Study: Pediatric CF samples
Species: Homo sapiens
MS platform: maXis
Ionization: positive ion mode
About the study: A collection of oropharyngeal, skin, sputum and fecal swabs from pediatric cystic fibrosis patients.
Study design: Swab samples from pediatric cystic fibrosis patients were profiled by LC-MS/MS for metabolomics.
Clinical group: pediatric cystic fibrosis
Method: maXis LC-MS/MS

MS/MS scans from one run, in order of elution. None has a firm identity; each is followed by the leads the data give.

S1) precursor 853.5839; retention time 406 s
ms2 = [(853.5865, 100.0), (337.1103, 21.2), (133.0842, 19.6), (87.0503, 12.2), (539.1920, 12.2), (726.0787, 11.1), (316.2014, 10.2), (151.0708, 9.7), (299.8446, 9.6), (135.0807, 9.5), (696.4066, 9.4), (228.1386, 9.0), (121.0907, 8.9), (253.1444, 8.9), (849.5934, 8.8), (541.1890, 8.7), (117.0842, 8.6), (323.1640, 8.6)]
Best ion formula, uncertain: C42H86NaO15+. Another ion of the same compound would help confirm this.

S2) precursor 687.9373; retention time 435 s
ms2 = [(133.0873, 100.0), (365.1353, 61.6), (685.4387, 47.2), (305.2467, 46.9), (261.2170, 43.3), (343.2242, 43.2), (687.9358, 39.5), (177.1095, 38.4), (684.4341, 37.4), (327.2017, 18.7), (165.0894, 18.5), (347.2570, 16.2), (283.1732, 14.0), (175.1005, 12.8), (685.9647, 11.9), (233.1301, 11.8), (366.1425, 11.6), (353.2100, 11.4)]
Formula: undetermined. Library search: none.

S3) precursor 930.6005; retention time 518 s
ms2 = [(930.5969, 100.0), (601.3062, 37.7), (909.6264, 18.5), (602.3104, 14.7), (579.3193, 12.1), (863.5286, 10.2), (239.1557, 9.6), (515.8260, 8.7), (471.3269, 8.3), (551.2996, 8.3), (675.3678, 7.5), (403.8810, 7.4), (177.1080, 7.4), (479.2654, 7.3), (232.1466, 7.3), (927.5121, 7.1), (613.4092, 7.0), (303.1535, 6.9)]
Formula: undetermined. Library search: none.

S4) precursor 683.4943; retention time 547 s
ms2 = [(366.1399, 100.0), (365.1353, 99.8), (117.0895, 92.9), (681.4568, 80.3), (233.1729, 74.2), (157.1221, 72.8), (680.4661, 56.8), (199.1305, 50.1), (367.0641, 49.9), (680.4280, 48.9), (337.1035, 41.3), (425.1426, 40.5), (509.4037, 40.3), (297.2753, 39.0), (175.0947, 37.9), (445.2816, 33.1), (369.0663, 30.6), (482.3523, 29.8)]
By mass alone: 157.1221 C9H17O2+. Formula: undetermined. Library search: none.

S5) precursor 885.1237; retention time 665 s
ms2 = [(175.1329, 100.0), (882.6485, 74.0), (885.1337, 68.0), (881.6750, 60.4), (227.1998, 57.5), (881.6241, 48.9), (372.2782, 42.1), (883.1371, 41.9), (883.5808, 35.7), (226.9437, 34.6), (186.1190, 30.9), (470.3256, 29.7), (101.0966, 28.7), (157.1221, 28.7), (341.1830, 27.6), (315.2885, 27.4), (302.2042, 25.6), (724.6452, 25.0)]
By mass alone: 157.1221 C9H17O2+, 101.0966 C6H13O+. Formula: undetermined. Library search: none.

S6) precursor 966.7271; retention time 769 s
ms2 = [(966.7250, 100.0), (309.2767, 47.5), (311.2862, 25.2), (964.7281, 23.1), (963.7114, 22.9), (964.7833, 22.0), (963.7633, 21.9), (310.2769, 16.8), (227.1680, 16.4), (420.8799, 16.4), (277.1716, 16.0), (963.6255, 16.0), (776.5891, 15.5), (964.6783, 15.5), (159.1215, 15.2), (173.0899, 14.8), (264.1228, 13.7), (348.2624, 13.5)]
Best ion formula, uncertain: C59H101NO7P+.
